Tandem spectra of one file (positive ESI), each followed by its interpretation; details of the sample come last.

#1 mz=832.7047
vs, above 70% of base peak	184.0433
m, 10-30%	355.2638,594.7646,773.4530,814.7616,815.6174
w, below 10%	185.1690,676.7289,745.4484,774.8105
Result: Tentative composition C48H97NO7P+. What was isolated is the M+2 isotope of that ion. Retention 5289 s.

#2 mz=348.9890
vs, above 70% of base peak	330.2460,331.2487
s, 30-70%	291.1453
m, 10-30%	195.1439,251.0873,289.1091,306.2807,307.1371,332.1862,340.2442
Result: Likely inorganic or metal-containing ion. A better scan would help confirm this. Retention 5292 s.

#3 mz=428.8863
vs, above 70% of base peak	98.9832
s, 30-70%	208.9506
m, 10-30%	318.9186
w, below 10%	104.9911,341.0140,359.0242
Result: Likely inorganic or metal-containing ion. Retention 5357 s.

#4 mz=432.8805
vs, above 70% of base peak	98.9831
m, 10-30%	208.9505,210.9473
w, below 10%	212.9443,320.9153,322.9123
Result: Likely inorganic or metal-containing ion. Retention 5310 s.

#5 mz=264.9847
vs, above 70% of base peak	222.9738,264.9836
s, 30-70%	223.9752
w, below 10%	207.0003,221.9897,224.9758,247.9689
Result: Likely inorganic or metal-containing ion. Retention 5333 s.

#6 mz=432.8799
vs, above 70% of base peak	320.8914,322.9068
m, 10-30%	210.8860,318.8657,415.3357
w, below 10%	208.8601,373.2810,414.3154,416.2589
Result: Likely inorganic or metal-containing ion. A better scan would help confirm this. Retention 5373 s.

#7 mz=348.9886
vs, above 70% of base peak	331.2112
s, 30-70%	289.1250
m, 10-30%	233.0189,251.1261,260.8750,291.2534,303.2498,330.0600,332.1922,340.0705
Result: Likely inorganic or metal-containing ion. A better scan would help confirm this. Retention 5362 s.

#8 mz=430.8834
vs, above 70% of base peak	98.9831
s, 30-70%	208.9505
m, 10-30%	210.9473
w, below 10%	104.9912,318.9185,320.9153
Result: Likely inorganic or metal-containing ion. Retention 5387 s.

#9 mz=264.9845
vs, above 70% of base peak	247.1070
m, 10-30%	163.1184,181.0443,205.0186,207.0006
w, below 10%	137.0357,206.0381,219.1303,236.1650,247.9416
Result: Likely inorganic or metal-containing ion. A better scan would help confirm this. Retention 5395 s.

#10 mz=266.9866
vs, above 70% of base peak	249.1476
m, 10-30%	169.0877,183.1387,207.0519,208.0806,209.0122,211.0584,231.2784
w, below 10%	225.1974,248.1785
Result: Likely inorganic or metal-containing ion. A better scan would help confirm this. Retention 5319 s.

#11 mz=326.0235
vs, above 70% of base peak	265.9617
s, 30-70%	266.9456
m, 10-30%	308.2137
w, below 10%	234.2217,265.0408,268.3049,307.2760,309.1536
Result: Likely inorganic or metal-containing ion. Retention 5333 s.

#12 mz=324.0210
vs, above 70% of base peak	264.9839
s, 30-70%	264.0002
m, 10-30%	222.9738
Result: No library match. Candidate ion formulas, none certain: C18H8ClFNO2+ (100% of fragment height); C10H14NO7S2+ (100% of fragment height). The first would be C18H7ClFNO2 as [M+H]+. Mass differences fit C2H4O2 to 264.0002. Retention 5388 s.

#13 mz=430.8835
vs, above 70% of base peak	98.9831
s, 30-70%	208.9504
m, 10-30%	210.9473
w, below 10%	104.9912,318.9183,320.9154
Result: Likely inorganic or metal-containing ion. Retention 5325 s.

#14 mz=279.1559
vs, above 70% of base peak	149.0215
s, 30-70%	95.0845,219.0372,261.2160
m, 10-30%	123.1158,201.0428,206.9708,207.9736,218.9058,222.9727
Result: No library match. No confident formula. Retention 5374 s.

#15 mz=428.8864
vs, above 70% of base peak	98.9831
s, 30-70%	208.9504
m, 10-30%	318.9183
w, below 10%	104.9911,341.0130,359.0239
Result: Likely inorganic or metal-containing ion. Retention 5295 s.

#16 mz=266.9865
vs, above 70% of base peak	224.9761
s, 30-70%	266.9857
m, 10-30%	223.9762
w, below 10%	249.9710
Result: Likely inorganic or metal-containing ion. Retention 5380 s.

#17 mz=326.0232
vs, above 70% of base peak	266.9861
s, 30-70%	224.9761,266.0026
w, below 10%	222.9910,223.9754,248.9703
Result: Likely inorganic or metal-containing ion. Retention 5393 s.

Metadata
Sample origin: Homo sapiens
Mass spectrometer: LTQ Orbitrap Velos
Run details: method: lipidomics LC-MS/MS, positive mode, C18 column, LTQ Orbitrap Velos; treatment: mock infection; strain: Calu-3; time: 48 h; material: cultured lung cells, lipid extract; extract: MPLEx chloroform/methanol, organic phase (lipids)
Dataset: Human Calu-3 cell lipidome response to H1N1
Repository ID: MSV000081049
